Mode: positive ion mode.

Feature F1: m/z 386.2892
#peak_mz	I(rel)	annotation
60.0533	2.2
68.0420	2.2
98.1362	2.4
111.1163	2.3
114.0908	70.6	C6H12NO+
115.8538	2.7
127.1105	5.3	C8H15O+
129.0897	4.6	C7H13O2+
146.1170	12.3	C7H16NO2+
206.1645	2.5
213.2046	2.6
216.1095	2.3
216.1280	2.3
227.1746	19.0
228.1581	4.5	C12H22NO3+
242.1743	100.0	C13H24NO3+
258.1691	28.5	C13H24NO4+
353.1663	2.8
354.1712	7.7
354.2391	4.5
368.1855	4.4
368.2224	2.8
369.2363	2.8
383.9982	4.8
Assignment: C21H40NO5+; most likely C21H39NO5 as [M+H]+. No structure assigned. Estimated probability 0.81. Elutes at 8.6 min.

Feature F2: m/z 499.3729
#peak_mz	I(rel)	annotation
95.0486	1.9
111.1164	2.1
114.0908	59.2	C6H12NO+
115.0941	4.3
129.0905	4.9	C7H13O2+
146.1171	10.3	C7H16NO2+
207.1484	1.8
208.1325	47.4	C12H18NO2+
209.1360	6.6
225.1591	2.9
226.1433	3.6
228.1588	3.5
241.1903	8.1	C13H25N2O2+
242.1743	20.6	C13H24NO3+
243.1778	3.0
259.2008	13.8	C13H27N2O3+
260.2043	2.4
285.1803	2.0
321.2164	5.4
335.2317	1.8
339.2266	4.6	C18H31N2O4+
353.2423	100.0	C19H33N2O4+
354.2456	27.2
355.2578	23.0	C19H35N2O4+
356.2612	5.1
371.2528	30.2	C19H35N2O5+
372.2562	7.6
499.3707	2.0	C27H51N2O6+ precursor
Assignment: C27H51N2O6+; most likely C27H50N2O6 as [M+H]+. No structure assigned. Estimated probability 0.83. Elutes at 8.7 min.

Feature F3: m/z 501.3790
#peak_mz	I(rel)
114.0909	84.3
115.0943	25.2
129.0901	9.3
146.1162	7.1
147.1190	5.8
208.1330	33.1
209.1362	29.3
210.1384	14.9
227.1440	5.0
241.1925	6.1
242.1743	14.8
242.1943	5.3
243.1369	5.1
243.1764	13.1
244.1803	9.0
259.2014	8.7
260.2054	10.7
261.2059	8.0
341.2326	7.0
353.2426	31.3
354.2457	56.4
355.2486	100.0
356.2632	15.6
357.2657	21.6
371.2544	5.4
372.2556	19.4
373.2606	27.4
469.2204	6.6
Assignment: Ion formula probably C27H51N2O6+. The selected precursor is its M+2 isotope peak. Elutes at 8.7 min.

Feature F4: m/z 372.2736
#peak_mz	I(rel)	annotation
69.0694	2.1
99.0438	1.1
100.0752	31.2	C5H10NO+
101.0784	2.3
111.1164	6.5	C8H15+
114.0908	88.9	C6H12NO+
115.0749	4.0	C6H11O2+
115.0941	8.7
127.1115	2.3
129.1269	2.0
132.1015	5.4	C6H14NO2+
146.1171	8.0	C7H16NO2+
152.1061	1.7
194.1169	39.5	C11H16NO2+
195.1203	7.2
212.1276	7.4	C11H18NO3+
213.1311	1.9
226.1432	51.9	C12H20NO3+
227.1465	11.4
228.1587	74.2	C12H22NO3+
229.1620	12.7
242.1743	2.3
244.1536	100.0	C12H22NO4+
245.1570	23.5
246.1687	1.3
259.2010	4.3
355.2586	2.4
Assignment: C20H38NO5+; most likely C20H37NO5 as [M+H]+. No structure assigned. Estimated probability 0.73. Elutes at 8.8 min.

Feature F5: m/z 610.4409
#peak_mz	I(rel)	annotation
95.0485	3.9
96.0804	5.6	C6H10N+
112.0752	5.6	C6H10NO+
114.0909	26.8	C6H12NO+
129.0905	7.4	C7H13O2+
146.1172	9.9	C7H16NO2+
189.1383	1.6
191.1066	1.5
207.1486	9.8	C12H19N2O+
208.1326	81.2	C12H18NO2+
224.1285	1.5
224.1745	1.5
225.1591	2.9
228.1584	1.9
241.1905	4.0	C13H25N2O2+
242.1743	20.0	C13H24NO3+
258.1677	2.2
259.2006	39.2	C13H27N2O3+
285.1800	3.0
320.2292	2.5
321.2168	7.9	C18H29N2O3+
325.2472	1.5
335.2305	6.8	C19H31N2O3+
338.2437	3.0
341.2412	1.6
352.2584	39.2	C19H34N3O3+
353.2424	100.0	C19H33N2O4+
370.2692	21.0	C19H36N3O4+
Assignment: Ion formula probably C33H60N3O7+. Estimated probability 0.54. Elutes at 8.8 min.

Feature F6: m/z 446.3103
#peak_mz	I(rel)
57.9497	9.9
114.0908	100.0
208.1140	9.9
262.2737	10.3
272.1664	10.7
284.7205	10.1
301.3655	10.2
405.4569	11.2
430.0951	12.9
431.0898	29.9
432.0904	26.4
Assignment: Ion formula probably C23H44NO7+. Another ion of the same compound would help confirm this. Elutes at 8.8 min.

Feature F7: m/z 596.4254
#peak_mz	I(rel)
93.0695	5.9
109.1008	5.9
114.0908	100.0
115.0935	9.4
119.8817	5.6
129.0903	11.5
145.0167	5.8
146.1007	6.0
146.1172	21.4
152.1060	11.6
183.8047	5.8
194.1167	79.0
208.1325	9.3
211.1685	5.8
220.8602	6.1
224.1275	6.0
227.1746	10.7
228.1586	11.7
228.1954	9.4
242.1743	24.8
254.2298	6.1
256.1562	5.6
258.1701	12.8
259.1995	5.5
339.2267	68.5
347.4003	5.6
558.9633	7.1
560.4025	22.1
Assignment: Losses from the precursor: 2 H2O to 560.4025. Ranked ion formulas (unconfirmed): C32H58N3O7+ (80% of fragment height). If C32H58N3O7+: assigned ions: 560.4025 C32H54N3O5+, 339.2267 C18H31N2O4+, 259.1995 C13H27N2O3+, 242.1743 C13H24NO3+, 228.1954 C13H26NO2+, 228.1586 C12H22NO3+, 227.1746 C12H23N2O2+, 224.1275 C12H18NO3+, 211.1685 C13H23O2+, 208.1325 C12H18NO2+, 194.1167 C11H16NO2+, 152.1060 C9H14NO+, 146.1172 C7H16NO2+, 129.0903 C7H13O2+, 114.0908 C6H12NO+, 109.1008 C8H13+, 93.0695 C7H9+. Elutes at 8.8 min.

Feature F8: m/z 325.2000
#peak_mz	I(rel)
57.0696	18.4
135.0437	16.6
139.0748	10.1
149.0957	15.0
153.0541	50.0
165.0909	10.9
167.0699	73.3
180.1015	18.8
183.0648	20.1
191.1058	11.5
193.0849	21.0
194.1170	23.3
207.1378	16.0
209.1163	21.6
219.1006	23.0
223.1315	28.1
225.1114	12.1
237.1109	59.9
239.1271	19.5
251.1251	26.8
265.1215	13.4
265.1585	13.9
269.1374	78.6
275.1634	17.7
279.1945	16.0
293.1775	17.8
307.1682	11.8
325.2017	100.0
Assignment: Losses from the precursor: CH2O2 to 279.1945, C4H8 to 269.1374. Small ions: 167.0699 C9H11O3+, 165.0909 C10H13O2+, 153.0541 C8H9O3+, 149.0957 C10H13O+, 57.0696 C4H9+. Elutes at 8.9 min.

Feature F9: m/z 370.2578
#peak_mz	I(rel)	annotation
69.0697	2.8
111.1163	5.9	C8H15+
112.0752	43.7	C6H10NO+
114.0908	52.2	C6H12NO+
126.0910	7.8	C7H12NO+
144.1014	100.0	C7H14NO2+
146.1168	5.2	C7H16NO2+
149.1318	3.7
166.1584	2.9
167.1413	2.5
177.1270	1.8
182.1169	3.5
186.1478	2.1
198.1116	2.7
210.1117	78.4	C11H16NO3+
212.1643	6.0	C12H22NO2+
228.1225	6.0	C11H18NO4+
242.1378	26.2	C12H20NO4+
242.1751	1.9
243.1779	4.3
245.1743	4.9	C13H25O4+
286.2368	5.2	C16H32NO3+
296.3305	2.8
310.1509	2.6
324.2021	2.1
338.2325	12.1	C19H32NO4+
352.1960	3.1
359.9982	6.8
Assignment: C20H36NO5+; most likely C20H35NO5 as [M+H]+. No structure assigned. Estimated probability 0.83. Elutes at 8.9 min.

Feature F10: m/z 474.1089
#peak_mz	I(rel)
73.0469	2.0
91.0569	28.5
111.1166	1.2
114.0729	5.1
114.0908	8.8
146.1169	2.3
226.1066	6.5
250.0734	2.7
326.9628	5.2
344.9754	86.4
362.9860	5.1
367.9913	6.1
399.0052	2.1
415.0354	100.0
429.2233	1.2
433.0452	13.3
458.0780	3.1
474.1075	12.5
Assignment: Losses from the precursor: C3H9N to 415.0354. Small ions: 114.0908 C6H12NO+. Elutes at 9.0 min.

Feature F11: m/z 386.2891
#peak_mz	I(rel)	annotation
111.1163	2.0
114.0909	64.1	C6H12NO+
115.0749	2.7
115.0941	9.3
127.1113	4.4	C8H15O+
129.0905	3.0
146.1171	12.4	C7H16NO2+
147.1208	1.8
208.1326	1.1
226.1431	1.4
228.1588	1.1
242.1744	100.0	C13H24NO3+
243.1777	24.4
258.1693	35.6	C13H24NO4+
259.1726	15.7
260.1849	2.4
386.2896	2.7	C21H40NO5+ precursor
Assignment: C21H40NO5+; most likely C21H39NO5 as [M+H]+. No structure assigned. Likely class: Fatty Acyls. Estimated probability 0.82. Elutes at 9.0 min.

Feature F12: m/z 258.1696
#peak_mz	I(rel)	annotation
58.0648	15.4	C3H8N+
67.0539	2.2
71.0852	1.2
76.0753	43.7	C3H10NO+
85.0645	1.5
85.1009	1.3
95.0488	1.4
95.0852	1.9
109.1009	1.9
113.0594	1.4
114.0910	100.0	C6H12NO+
115.0943	2.4
129.0907	2.3
131.0699	2.7
146.1172	22.4	C7H16NO2+
183.1740	2.5
199.1112	1.1
208.1329	1.1
226.1795	2.1
230.1617	1.1
240.2317	24.0
241.2164	4.8
241.2360	1.4
242.1741	2.8
258.1721	7.0
Assignment: Ion formula probably C13H24NO4+. Estimated probability 0.52. Elutes at 9.0 min.

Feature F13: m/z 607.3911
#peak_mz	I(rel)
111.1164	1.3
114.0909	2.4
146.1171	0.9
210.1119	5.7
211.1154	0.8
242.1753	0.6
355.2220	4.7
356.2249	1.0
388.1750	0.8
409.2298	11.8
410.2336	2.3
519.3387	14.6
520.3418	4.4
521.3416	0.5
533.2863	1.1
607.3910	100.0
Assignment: Small ions: 146.1171 C7H16NO2+, 114.0909 C6H12NO+, 111.1164 C8H15+. Elutes at 9.1 min.

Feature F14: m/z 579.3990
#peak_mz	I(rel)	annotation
95.0486	1.7
114.0908	55.1	C6H12NO+
115.0941	3.1
129.0906	4.4	C7H13O2+
146.1171	8.4	C7H16NO2+
153.0905	45.4	C9H13O2+
154.0939	4.1
208.1326	35.8	C12H18NO2+
209.1358	3.8
209.1530	4.3	C13H21O2+
225.1592	3.4
226.1431	4.4	C12H20NO3+
227.1756	1.2
228.1586	3.7
241.1903	10.1	C13H25N2O2+
242.1744	16.2	C13H24NO3+
243.1777	2.0
259.2008	15.3	C13H27N2O3+
260.2040	1.8
285.1798	1.5
321.2160	4.5	C18H29N2O3+
335.2313	1.5
339.2267	5.4	C18H31N2O4+
353.2425	100.0	C19H33N2O4+
354.2458	19.9
371.2529	40.9	C19H35N2O5+
372.2561	8.5
579.3983	4.3	C32H55N2O7+ precursor
Assignment: C32H55N2O7+; most likely C32H54N2O7 as [M+H]+. No structure assigned. Estimated probability 0.72. Elutes at 9.2 min.

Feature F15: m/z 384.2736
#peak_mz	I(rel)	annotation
69.0701	6.9	C5H9+
71.0855	8.0	C5H11+
82.9093	3.4
105.8922	3.1
111.1166	7.1	C8H15+
112.0753	32.5	C6H10NO+
114.0908	78.0	C6H12NO+
126.0909	11.8	C7H12NO+
133.1006	6.1	C10H13+
144.1013	100.0	C7H14NO2+
180.1012	18.4	C10H14NO2+
181.1580	3.4
200.1640	5.5	C11H22NO2+
206.1180	4.9
210.1124	6.8	C11H16NO3+
212.1274	26.3	C11H18NO3+
224.1276	32.2	C12H18NO3+
226.1809	7.4
242.1390	8.3
256.1511	13.9
276.1469	5.2
320.2222	5.0
324.2007	4.3
341.2438	3.3
345.1640	3.5
352.1952	7.9
352.2490	13.1
352.2853	4.7
Assignment: Ion formula probably C21H38NO5+. Estimated probability 0.83. Elutes at 9.3 min.

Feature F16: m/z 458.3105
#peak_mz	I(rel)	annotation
69.0695	7.7	C5H9+
96.0803	11.5	C6H10N+
97.0643	3.2
111.1164	35.6	C8H15+
114.0545	5.0	C5H8NO2+
114.0909	37.3	C6H12NO+
127.1114	1.0
129.0542	2.7
129.0907	12.8	C7H13O2+
146.1173	5.2	C7H16NO2+
182.1170	9.3	C10H16NO2+
185.1533	1.1
192.1015	5.1	C11H14NO2+
199.1687	4.1	C12H23O2+
201.1480	12.7	C11H21O3+
210.1119	70.2	C11H16NO3+
228.1225	67.1	C11H18NO4+
242.1381	100.0	C12H20NO4+
256.1528	1.4
258.1688	6.2	C13H24NO4+
260.1486	27.5	C12H22NO5+
287.1846	1.2
332.2072	2.3
338.2336	1.6
370.2569	2.6
Assignment: Ion formula probably C24H44NO7+. Estimated probability 0.86. Elutes at 9.3 min.

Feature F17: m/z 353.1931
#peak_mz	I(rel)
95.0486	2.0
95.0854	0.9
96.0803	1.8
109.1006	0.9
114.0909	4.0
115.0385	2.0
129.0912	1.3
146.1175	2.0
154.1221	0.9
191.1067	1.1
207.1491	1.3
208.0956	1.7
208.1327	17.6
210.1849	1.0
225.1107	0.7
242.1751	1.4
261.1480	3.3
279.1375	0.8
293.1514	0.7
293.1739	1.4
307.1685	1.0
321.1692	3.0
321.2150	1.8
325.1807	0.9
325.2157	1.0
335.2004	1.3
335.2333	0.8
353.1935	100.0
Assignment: Small ions: 146.1175 C7H16NO2+, 129.0912 C7H13O2+, 115.0385 C5H7O3+, 114.0909 C6H12NO+, 96.0803 C6H10N+, 95.0854 C7H11+, 95.0486 C6H7O+. Elutes at 9.3 min.

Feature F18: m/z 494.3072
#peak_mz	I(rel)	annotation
54.9231	5.2
55.0346	1.4
111.1162	2.1	C8H15+
114.0907	1.7	C6H12NO+
258.1693	0.8
296.1458	21.3	C13H23NNaO5+
297.1491	2.6
406.2549	18.9	C21H37NNaO5+
407.2581	4.1
494.3066	100.0	C25H45NNaO7+ precursor
Assignment: C25H45NNaO7+; most likely C25H45NO7 as [M+Na]+. No structure assigned. Likely class: Fatty Acyls. Another ion of the same compound would help confirm this. Estimated probability 0.84. Elutes at 9.4 min.

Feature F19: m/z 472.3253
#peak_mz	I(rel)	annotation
69.0693	2.6
96.0800	2.3
111.1162	9.2	C8H15+
114.0906	100.0	C6H12NO+
115.0746	1.6
115.0939	7.0
129.0539	2.1
132.1011	1.2
143.0696	2.1
161.0800	3.2
206.1165	3.1
224.1270	11.0	C12H18NO3+
225.1302	1.6
242.1375	9.8	C12H20NO4+
243.1406	1.5
256.1530	5.2	C13H22NO4+
274.1635	14.3	C13H24NO5+
275.1669	2.4
352.2463	1.9
384.2720	1.4
Assignment: C25H46NO7+; most likely C25H45NO7 as [M+H]+. No structure assigned. Likely class: Fatty Acyls. Estimated probability 0.90. Elutes at 9.4 min.

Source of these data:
Source given for the study: environmental samples
Mass spectrometer: Q Exactive
Material: deep seawater dissolved organic matter
Setting: GOSHIP cruise, Pacific, deep water (>500 m)
Data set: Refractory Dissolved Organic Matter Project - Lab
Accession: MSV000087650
